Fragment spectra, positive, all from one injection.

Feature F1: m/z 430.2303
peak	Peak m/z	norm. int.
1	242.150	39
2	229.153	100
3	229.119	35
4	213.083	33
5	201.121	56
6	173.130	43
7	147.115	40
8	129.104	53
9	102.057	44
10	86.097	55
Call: By mass alone: 86.097 C5H12N+. RT 2.8 min.

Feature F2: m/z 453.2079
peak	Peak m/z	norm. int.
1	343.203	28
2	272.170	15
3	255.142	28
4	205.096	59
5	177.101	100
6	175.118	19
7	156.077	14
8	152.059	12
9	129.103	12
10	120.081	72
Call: Neutral losses: C12H20O10 to 129.103. By mass alone: 120.081 C8H10N+. RT 2.8 min.

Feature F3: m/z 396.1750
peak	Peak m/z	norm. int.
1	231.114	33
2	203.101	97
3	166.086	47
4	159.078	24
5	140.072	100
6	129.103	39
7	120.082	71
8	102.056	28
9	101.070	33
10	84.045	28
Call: C18H26N3O7+; most likely C18H25N3O7 as [M+H]+. No structure assigned. RT 2.9 min.
Peak assignments: 231.114 = C13H15N2O2+; 166.086 = C9H12NO2+; 159.078 = C9H9N3+•; 129.103 = C6H13N2O+; 120.082 = C8H10N+; 102.056 = C4H8NO2+; 101.070 = C4H9N2O+; 84.045 = C4H6NO+
Structure candidates for C18H25N3O7 [M+H]+, most likely first: Thr-Glu-Phe, CC(O)C(N)C(=O)NC(CCC(=O)O)C(=O)NC(Cc1ccccc1)C(=O)O 0.23; Glu-Thr-Phe, CC(O)C(NC(=O)C(N)CCC(=O)O)C(=O)NC(Cc1ccccc1)C(=O)O 0.09; Glu-Phe-Thr, CC(O)C(NC(=O)C(Cc1ccccc1)NC(=O)C(N)CCC(=O)O)C(=O)O 0.04; Phe-Thr-Glu, CC(O)C(NC(=O)C(N)Cc1ccccc1)C(=O)NC(CCC(=O)O)C(=O)O 0.03; none of these 0.61

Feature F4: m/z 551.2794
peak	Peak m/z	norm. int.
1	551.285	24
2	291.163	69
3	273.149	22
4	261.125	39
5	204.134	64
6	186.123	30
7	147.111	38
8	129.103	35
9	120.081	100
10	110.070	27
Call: C25H39N6O8+; most likely C25H38N6O8 as [M+H]+. No structure assigned. Likely class: Polypeptides. A better scan would help confirm this. RT 2.9 min.
Peak assignments: 551.285 = C25H39N6O8+ (precursor); 291.163 = C20H21NO+•; 273.149 = C17H21O3+; 261.125 = C17H15N3+•; 204.134 = C8H18N3O3+; 186.123 = C8H16N3O2+; 120.081 = C8H10N+; 110.070 = C5H8N3+
Structure candidates for C25H38N6O8 [M+H]+, most likely first: CC(=O)NC(C)C(=O)NC(Cc1ccccc1)C(=O)NC(CO)C(=O)NCC(=O)NC(CCCCN)C(=O)O (in silico) 0.18; none of these 0.82

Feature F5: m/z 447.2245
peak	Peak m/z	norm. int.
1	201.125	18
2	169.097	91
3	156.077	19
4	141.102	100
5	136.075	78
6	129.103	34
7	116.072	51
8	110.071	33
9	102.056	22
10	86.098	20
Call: By mass alone: 129.103 C6H13N2O+, 110.071 C5H8N3+. RT 2.9 min.

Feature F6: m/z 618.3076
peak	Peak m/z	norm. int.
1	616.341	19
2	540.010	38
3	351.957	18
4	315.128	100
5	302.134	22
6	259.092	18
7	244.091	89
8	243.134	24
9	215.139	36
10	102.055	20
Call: C25H44N7O11+; most likely C25H43N7O11 as [M+H]+. No structure assigned. A better scan would help confirm this. RT 2.9 min.
Peak assignments: 302.134 = C12H20N3O6+; 259.092 = C10H15N2O6+; 243.134 = C11H19N2O4+; 215.139 = C10H19N2O3+; 102.055 = C4H8NO2+
Structure candidates for C25H43N7O11 [M+H]+, most likely first: CC(NC(=O)C(CCC(N)=O)NC(=O)C(N)CC(=O)O)C(=O)NC(C(=O)NC(CO)C(=O)NC(C(=O)O)C(C)C)C(C)C (in silico) 0.10; none of these 0.90

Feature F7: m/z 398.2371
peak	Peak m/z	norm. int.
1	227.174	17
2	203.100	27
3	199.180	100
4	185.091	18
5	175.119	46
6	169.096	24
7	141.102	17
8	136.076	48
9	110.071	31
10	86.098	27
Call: By mass alone: 141.102 C7H13N2O+, 136.076 C8H10NO+, 110.071 C5H8N3+. RT 2.9 min.

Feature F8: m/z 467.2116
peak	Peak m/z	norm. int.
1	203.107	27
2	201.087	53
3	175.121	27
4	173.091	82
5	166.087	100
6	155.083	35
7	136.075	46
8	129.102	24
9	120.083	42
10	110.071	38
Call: Ion formula probably C21H31N4O8+. RT 2.9 min.
Peak assignments: 203.107 = C13H15O2+; 201.087 = C8H13N2O4+; 166.087 = C9H12NO2+; 129.102 = C6H13N2O+; 110.071 = C5H8N3+
Structure candidates for C21H30N4O8 [M+H]+, most likely first: CC(N)C(=O)NC(CCC(=O)O)C(=O)NC(C(=O)NC(Cc1ccccc1)C(=O)O)C(C)O 0.23; none of these 0.77

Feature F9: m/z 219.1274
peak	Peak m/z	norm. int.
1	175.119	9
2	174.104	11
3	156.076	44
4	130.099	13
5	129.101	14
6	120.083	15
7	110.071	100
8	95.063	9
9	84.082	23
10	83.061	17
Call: By mass alone: 83.061 C4H7N2+. RT 2.9 min.

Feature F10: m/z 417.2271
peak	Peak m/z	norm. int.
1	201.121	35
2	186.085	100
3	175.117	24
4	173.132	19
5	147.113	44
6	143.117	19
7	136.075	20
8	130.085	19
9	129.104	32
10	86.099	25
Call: By mass alone: 173.132 C13H17+. RT 2.9 min.

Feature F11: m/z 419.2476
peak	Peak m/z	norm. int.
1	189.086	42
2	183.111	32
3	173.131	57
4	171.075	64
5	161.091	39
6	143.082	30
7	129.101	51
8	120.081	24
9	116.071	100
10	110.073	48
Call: [M+H]+ of C18H34N4O7; a weak lead is CC(C)CC(NC(=O)C(NC(=O)C(NC(=O)C(N)CO)C(C)O)C(C)C)C(=O)O or something close to it. A better scan would help confirm this. RT 3.0 min.
Peak assignments: 189.086 = C7H13N2O4+; 161.091 = C6H13N2O3+; 143.082 = C6H11N2O2+; 129.101 = C6H13N2O+; 120.081 = C8H10N+; 116.071 = C5H10NO2+
Structure candidates for C18H34N4O7 [M+H]+, most likely first: CC(C)CC(NC(=O)C(NC(=O)C(NC(=O)C(N)CO)C(C)O)C(C)C)C(=O)O 0.18; CCC(C)C(NC(=O)C(NC(=O)C(NC(=O)C(N)CO)C(C)O)C(C)C)C(=O)O (in silico) 0.03; none of these 0.79

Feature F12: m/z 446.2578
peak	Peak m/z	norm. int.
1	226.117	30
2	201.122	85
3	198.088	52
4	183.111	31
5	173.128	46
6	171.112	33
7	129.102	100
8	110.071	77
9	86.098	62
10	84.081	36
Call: By mass alone: 129.102 C6H13N2O+, 110.071 C5H8N3+, 84.081 C5H10N+. RT 3.0 min.

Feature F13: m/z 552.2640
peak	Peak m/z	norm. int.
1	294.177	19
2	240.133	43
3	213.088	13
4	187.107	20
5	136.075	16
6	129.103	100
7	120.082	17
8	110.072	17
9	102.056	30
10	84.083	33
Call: By mass alone: 129.103 C6H13N2O+. RT 3.0 min.

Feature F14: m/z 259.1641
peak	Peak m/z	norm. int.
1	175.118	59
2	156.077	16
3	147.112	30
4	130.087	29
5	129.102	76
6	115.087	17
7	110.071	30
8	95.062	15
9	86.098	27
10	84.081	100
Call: C12H23N2O4+; most likely C12H22N2O4 as [M+H]+. No structure assigned. RT 3.0 min.

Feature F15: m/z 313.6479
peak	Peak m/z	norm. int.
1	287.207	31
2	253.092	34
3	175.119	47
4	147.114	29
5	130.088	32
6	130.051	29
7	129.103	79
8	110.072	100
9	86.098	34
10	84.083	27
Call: No annotation. RT 3.1 min.

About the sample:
Organism: Mus musculus
Mass spectrometer: maXis 4G
Treatment: vehicle
Material: jejunum
Extract: methanol-water (7:3)
Project: Bile acids gavage experiment
